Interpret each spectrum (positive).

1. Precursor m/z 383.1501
266.0932,1000 "C15H12N3O2+ loss of C8H7N"
267.0965,170
220.0878,111 "C14H10N3+ loss of C9H9NO2"
383.1517,94 "C23H19N4O2+ precursor"
221.0946,64
238.0989,33
188.0710,31
222.1019,29
195.0924,20
Annotation?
Ion C23H19N4O2+, likely [M+H]+ of C23H18N4O2; structure open. Elutes at 738 s.

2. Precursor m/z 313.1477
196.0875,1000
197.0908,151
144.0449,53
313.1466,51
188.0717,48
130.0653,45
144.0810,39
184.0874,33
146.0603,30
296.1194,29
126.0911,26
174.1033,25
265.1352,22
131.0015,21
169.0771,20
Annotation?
Ranked ion formulas (unconfirmed): C17H21N4S+, score 0.77. The first would be C17H20N4S as [M+H]+. Under C17H21N4S+: fragment formulas: 196.0875 C12H10N3+, 130.0653 C9H8N+. Elutes at 739 s.

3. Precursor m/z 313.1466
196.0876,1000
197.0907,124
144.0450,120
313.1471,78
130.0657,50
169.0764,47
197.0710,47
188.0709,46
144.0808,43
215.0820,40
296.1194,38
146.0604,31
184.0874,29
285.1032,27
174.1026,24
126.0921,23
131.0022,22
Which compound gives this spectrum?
Ranked ion formulas (unconfirmed): C10H26N4O3PS+, score 0.17. Elutes at 743 s.

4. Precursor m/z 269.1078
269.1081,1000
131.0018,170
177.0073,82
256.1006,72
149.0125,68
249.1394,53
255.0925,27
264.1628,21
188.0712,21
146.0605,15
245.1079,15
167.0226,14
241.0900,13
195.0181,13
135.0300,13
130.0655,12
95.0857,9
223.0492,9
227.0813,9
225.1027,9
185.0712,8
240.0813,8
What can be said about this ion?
Fragments with one fitting formula: 130.0655 C9H8N+. Elutes at 744 s.

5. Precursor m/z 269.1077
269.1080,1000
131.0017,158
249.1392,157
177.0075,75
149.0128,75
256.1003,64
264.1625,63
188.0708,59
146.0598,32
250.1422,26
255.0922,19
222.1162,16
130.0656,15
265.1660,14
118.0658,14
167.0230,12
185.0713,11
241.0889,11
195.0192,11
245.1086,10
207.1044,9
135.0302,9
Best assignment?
Fragments with one fitting formula: 135.0302 C5H3N4O+, 130.0656 C9H8N+, 118.0658 C8H8N+. Elutes at 746 s.

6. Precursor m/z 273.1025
273.1029,1000 "C18H13N2O+ precursor"
256.0998,114 "C18H12N2+•"
255.0923,36 "C18H11N2+ loss of H2O"
249.1395,34
257.1033,23
188.0714,23
250.1430,22
271.0868,21
245.1082,16 "C17H13N2+ loss of CO"
185.0716,13 "C11H9N2O+ loss of C7H4"
243.0932,13 "C17H11N2+ loss of CH2O"
264.1622,12
130.0655,11 "C9H8N+ loss of C9H5NO"
146.0605,11 "C9H8NO+ loss of C9H5N"
265.1664,11
256.1337,8
271.1145,7
189.0754,7
118.0651,7 "C8H8N+ loss of C10H5NO"
144.0806,6
222.1155,6
244.0981,6
Best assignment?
Ion C18H13N2O+, likely [M+H]+ of C18H12N2O; structure open. Elutes at 747 s.
Ranked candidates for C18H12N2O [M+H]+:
- 5,7-dihydroindolo[2,3-b]carbazol-6-ol, Oc1c2[nH]c3ccccc3c2cc2c1[nH]c1ccccc12, p=0.33
- 3-(quinolin-4-ylmethylidene)-1H-indol-2-one, O=C1Nc2ccccc2C1=Cc1ccnc2ccccc12, p=0.08
- other, p=0.59

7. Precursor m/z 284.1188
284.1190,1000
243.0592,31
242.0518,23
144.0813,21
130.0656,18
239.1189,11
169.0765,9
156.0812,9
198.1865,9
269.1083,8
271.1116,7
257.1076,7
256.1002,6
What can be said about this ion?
Ion formula C19H14N3+; adduct and structure open. This scan alone may not settle the call. Elutes at 751 s.

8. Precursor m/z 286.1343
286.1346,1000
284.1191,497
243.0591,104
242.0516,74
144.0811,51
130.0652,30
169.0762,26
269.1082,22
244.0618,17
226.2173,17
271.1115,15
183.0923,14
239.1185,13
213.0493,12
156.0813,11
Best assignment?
Ion C19H16N3+, likely [M+H]+ of C19H15N3; structure open. Elutes at 753 s.

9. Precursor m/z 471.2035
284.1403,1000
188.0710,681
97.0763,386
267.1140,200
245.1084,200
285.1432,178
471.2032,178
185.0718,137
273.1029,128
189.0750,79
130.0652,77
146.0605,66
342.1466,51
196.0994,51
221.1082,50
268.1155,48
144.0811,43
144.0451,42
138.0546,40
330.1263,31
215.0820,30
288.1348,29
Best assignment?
Fragments with one fitting formula: 130.0652 C9H8N+, 97.0763 C5H9N2+. Elutes at 753 s.

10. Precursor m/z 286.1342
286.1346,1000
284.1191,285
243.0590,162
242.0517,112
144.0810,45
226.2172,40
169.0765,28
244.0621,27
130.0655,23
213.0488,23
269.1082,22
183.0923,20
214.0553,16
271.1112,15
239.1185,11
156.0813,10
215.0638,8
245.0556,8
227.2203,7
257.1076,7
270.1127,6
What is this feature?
Ion C19H16N3+, likely [M+H]+ of C19H15N3; structure open. Elutes at 754 s.

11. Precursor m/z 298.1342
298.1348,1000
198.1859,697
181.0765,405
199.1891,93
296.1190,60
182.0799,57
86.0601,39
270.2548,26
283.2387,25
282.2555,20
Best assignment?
Ion formula C20H16N3+; adduct and structure open. This scan alone may not settle the call. Elutes at 760 s.

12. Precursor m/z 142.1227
83.0859,1000 "C6H11+ loss of C2H5NO"
60.0444,813 "C2H6NO+ loss of C6H10"
84.0894,103
55.0544,95 "C4H7+ loss of C4H9NO"
142.1230,78 "C8H16NO+ precursor"
122.0193,49
104.0088,47
87.0915,45
56.9645,35
105.0457,28
84.9589,27
80.9930,27
78.9973,25
61.0497,25
96.0449,25
82.9806,25
90.9883,25
130.0661,24
99.0024,22
62.9816,22
118.0653,21
67.0549,20
What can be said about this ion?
Ion C8H16NO+, likely [M+H]+ of C8H15NO; structure open. Elutes at 761 s.
Ranked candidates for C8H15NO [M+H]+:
- N-Cyclohexylacetamide, CC(=O)NC1CCCCC1, p=0.47
- other, p=0.53

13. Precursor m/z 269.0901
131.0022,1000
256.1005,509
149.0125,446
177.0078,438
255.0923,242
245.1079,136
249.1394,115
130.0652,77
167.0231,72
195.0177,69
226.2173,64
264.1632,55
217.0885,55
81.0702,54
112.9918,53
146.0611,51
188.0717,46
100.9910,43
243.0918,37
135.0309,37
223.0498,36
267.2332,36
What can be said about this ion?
Fragments with one fitting formula: 130.0652 C9H8N+, 81.0702 C6H9+. Elutes at 761 s.

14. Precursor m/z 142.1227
83.0856,1000 "C6H11+ loss of C2H5NO"
60.0445,856 "C2H6NO+ loss of C6H10"
142.1227,143 "C8H16NO+ precursor"
55.0541,97 "C4H7+ loss of C4H9NO"
104.0090,83
84.0893,82
122.0195,75
56.9649,35
62.9819,31
61.0473,26
115.0549,26
80.9928,24
60.9873,22
Identity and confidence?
Ion C8H16NO+, likely [M+H]+ of C8H15NO; structure open. Elutes at 762 s.
Ranked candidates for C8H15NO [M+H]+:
- N-Cyclohexylacetamide, CC(=O)NC1CCCCC1, p=0.47
- other, p=0.53

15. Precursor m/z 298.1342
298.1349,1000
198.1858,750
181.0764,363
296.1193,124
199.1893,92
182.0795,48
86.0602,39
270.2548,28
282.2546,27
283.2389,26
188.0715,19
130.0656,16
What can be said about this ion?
Ion formula C20H16N3+; adduct and structure open. This scan alone may not settle the call. Elutes at 763 s.

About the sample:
Acquired on: maXis
Preparation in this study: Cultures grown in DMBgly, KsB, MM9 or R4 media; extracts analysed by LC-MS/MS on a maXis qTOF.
Medium: DMBgly
Run type: medium control
Study: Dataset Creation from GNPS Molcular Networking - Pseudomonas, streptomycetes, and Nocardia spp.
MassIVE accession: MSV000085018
